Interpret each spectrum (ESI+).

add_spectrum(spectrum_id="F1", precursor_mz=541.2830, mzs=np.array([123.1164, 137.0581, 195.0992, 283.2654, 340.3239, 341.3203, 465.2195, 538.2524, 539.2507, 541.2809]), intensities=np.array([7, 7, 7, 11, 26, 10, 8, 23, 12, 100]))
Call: Fragments with one fitting formula: 123.1164 C9H15+. No confident formula. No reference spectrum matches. Observed at 7.5 min.

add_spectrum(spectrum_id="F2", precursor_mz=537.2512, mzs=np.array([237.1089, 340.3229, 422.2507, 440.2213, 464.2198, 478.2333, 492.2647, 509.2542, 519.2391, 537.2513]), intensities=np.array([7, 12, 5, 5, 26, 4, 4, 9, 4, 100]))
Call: Likely formula C32H32N4O4 ([M+H]+, ion C32H33N4O4+). A better scan would help confirm this. Observed at 7.5 min.
Candidates for C32H32N4O4 [M+H]+, with the chance of each: 0.08 C=Cc1c(C)c2cc3nc(cc4[nH]c(cc5nc(cc1[nH]2)C(C)=C5CC)c(C)c4C(=O)O)C(CCC(=O)O)=C3C | 0.04 CCC1=C(C)C2=CC3=NC(=CC4=NC(=CC5=NC(=CC1=N2)C(C)=C5)C(C)=C4CCC(=O)O)C(CCC(=O)O)=C3C | 0.88 other
Assigned peaks: 537.2513 C32H33N4O4+ precursor | 519.2391 C32H31N4O3+ (loss of H2O) | 509.2542 C31H33N4O3+ (loss of CO) | 464.2198 C31H30NO3+ (loss of CH3N3O) | 440.2213 C29H30NO3+ (loss of C3H3N3O) | 422.2507 C30H32NO+

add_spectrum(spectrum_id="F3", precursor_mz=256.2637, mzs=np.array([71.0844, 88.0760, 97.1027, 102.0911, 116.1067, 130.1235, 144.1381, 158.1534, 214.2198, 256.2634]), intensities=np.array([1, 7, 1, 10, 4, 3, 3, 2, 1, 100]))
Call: Likely amylamine-C11:0, CCCCCCCCCCC(=O)NCCCCC or a close isomer (C16H33NO, [M+H]+). Observed at 7.7 min.
Assigned peaks: 256.2634 C16H34NO+ precursor | 158.1534 C9H20NO+ (loss of C7H14) | 144.1381 C8H18NO+ | 130.1235 C7H16NO+ | 116.1067 C6H14NO+ | 102.0911 C5H12NO+ | 88.0760 C4H10NO+ | 71.0844 C5H11+

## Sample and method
Species: Ceratotherium simum simum
Mass spectrometer: maXis
Preparation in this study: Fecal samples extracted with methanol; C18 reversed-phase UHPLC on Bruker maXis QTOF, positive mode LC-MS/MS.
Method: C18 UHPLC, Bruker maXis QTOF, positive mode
Material: feces
Extract: methanol
Title: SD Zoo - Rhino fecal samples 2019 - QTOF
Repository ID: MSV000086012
